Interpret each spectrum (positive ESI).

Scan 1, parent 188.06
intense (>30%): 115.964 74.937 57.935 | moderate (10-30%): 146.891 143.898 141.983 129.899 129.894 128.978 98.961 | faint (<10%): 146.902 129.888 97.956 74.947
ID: Likely inorganic or metal-containing ion. A better scan would help confirm this. Estimated probability 0.78. Retention time: 1.7 min.

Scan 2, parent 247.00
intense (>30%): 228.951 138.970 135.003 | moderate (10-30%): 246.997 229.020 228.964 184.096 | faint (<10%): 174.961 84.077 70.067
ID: Likely inorganic or metal-containing ion. A better scan would help confirm this. Estimated probability 0.78. Retention time: 1.7 min.

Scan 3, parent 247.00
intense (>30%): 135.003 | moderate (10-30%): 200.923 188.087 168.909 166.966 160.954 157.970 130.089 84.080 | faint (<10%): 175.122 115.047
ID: Likely inorganic or metal-containing ion. A better scan would help confirm this. Estimated probability 0.78. Retention time: 1.7 min.

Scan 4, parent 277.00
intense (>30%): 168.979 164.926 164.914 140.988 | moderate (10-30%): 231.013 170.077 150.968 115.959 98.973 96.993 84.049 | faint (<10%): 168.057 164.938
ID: Likely inorganic or metal-containing ion. A better scan would help confirm this. Estimated probability 0.78. Retention time: 1.7 min.

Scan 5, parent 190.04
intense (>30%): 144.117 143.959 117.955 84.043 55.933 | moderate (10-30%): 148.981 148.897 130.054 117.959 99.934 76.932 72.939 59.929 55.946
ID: Likely inorganic or metal-containing ion. A better scan would help confirm this. Estimated probability 0.78. Retention time: 1.8 min.

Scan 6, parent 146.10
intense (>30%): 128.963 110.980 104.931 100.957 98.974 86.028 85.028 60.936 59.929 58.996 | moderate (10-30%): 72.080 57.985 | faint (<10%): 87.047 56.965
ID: Likely inorganic or metal-containing ion. A better scan would help confirm this. Estimated probability 0.78. Retention time: 1.7 min.

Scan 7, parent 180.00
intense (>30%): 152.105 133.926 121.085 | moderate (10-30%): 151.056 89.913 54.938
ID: Likely inorganic or metal-containing ion. A better scan would help confirm this. Estimated probability 0.78. Retention time: 1.7 min.

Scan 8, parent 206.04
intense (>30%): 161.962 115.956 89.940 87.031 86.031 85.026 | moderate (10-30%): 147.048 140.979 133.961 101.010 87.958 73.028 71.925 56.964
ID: Likely inorganic or metal-containing ion. Estimated probability 0.80. Retention time: 1.7 min.

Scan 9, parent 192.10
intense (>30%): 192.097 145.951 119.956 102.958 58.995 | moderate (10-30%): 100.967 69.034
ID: Likely inorganic or metal-containing ion. A better scan would help confirm this. Estimated probability 0.78. Retention time: 1.7 min.

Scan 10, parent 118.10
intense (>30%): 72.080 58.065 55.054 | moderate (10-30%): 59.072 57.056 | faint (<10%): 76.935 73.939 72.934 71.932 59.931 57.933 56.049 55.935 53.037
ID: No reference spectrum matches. Formula: undetermined. Retention time: 1.7 min.

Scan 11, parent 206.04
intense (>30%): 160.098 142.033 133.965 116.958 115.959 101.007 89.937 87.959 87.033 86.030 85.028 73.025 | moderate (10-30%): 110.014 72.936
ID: Likely inorganic or metal-containing ion. A better scan would help confirm this. Estimated probability 0.78. Retention time: 1.8 min.

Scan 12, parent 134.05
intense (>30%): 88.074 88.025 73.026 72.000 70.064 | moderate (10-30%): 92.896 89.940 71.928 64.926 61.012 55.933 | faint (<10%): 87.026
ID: Likely inorganic or metal-containing ion. A better scan would help confirm this. Estimated probability 0.78. Retention time: 1.8 min.

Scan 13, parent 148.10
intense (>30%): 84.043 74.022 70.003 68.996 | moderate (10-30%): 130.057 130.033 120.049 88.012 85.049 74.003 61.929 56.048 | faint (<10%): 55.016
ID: Likely inorganic or metal-containing ion. A better scan would help confirm this. Estimated probability 0.78. Retention time: 1.8 min.

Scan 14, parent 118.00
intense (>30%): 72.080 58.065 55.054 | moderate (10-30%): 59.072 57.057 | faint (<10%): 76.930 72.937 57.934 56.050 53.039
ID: Likely inorganic or metal-containing ion. A better scan would help confirm this. Estimated probability 0.78. Retention time: 1.7 min.

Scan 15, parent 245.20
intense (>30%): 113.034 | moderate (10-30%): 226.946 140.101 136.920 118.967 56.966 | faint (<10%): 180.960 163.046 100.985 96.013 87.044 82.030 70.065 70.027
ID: Likely inorganic or metal-containing ion. A better scan would help confirm this. Estimated probability 0.78. Retention time: 1.7 min.

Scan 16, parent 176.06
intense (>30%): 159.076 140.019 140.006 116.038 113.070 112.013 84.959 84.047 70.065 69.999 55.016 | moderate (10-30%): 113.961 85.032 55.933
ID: Likely inorganic or metal-containing ion. A better scan would help confirm this. Estimated probability 0.78. The spectrum may be mixed. Retention time: 1.7 min.

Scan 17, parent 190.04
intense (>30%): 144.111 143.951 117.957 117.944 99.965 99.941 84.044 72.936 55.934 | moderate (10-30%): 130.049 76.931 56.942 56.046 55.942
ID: Likely inorganic or metal-containing ion. A better scan would help confirm this. Estimated probability 0.78. Retention time: 1.7 min.

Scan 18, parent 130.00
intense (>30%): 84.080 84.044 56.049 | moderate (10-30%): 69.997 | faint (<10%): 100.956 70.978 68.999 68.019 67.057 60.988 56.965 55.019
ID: Likely inorganic or metal-containing ion. A better scan would help confirm this. Estimated probability 0.78. Retention time: 1.7 min.

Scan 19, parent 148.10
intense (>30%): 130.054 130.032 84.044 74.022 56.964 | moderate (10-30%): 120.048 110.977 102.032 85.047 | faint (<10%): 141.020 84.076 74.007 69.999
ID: Likely inorganic or metal-containing ion. A better scan would help confirm this. Estimated probability 0.78. Retention time: 1.7 min.

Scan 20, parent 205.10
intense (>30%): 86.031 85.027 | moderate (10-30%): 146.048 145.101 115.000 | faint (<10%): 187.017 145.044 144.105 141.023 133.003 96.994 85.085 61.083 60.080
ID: Likely inorganic or metal-containing ion. A better scan would help confirm this. Estimated probability 0.78. Retention time: 1.7 min.

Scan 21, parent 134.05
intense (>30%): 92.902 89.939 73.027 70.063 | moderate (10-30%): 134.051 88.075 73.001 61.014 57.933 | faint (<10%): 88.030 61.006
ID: Likely inorganic or metal-containing ion. A better scan would help confirm this. Estimated probability 0.78. Retention time: 1.7 min.

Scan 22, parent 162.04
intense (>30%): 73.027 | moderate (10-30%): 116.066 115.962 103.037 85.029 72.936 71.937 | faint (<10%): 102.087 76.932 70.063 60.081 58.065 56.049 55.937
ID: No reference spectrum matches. Formula: undetermined. Fragments with one fitting formula: 85.029 C4H5O2+, 58.065 C3H8N+. Retention time: 1.7 min.

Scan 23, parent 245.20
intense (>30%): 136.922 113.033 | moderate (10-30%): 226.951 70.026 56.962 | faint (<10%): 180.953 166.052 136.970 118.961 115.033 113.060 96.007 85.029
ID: Likely inorganic or metal-containing ion. A better scan would help confirm this. Estimated probability 0.78. Retention time: 1.7 min.

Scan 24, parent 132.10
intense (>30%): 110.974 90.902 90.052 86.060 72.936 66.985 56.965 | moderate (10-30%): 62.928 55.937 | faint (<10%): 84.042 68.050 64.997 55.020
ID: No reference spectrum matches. Formula: undetermined. Fragments with one fitting formula: 86.060 C4H8NO+. Retention time: 1.7 min.

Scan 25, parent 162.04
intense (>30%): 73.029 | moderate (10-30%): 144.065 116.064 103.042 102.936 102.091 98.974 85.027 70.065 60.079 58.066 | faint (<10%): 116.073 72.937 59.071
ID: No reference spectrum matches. Formula: undetermined. Retention time: 1.7 min.

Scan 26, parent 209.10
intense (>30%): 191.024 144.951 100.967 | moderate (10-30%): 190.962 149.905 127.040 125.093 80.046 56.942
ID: Likely inorganic or metal-containing ion. A better scan would help confirm this. Estimated probability 0.78. Retention time: 1.7 min.

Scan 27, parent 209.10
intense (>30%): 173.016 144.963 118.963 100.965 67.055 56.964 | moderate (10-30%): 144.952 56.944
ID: Likely inorganic or metal-containing ion. A better scan would help confirm this. Estimated probability 0.78. Retention time: 1.7 min.

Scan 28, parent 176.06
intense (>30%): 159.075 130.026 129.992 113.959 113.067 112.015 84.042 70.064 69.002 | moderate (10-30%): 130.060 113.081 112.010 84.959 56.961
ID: Likely inorganic or metal-containing ion. A better scan would help confirm this. Estimated probability 0.78. Retention time: 1.7 min.

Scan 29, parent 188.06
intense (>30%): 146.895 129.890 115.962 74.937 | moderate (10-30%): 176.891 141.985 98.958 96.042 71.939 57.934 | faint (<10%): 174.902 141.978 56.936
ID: Likely inorganic or metal-containing ion. Estimated probability 0.80. Retention time: 1.7 min.

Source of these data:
Species: Mus musculus
Instrument: ABI Sciex 5600 TripleTOF
Genotype: wild type
Treatment: untreated control
Material: serum
Sample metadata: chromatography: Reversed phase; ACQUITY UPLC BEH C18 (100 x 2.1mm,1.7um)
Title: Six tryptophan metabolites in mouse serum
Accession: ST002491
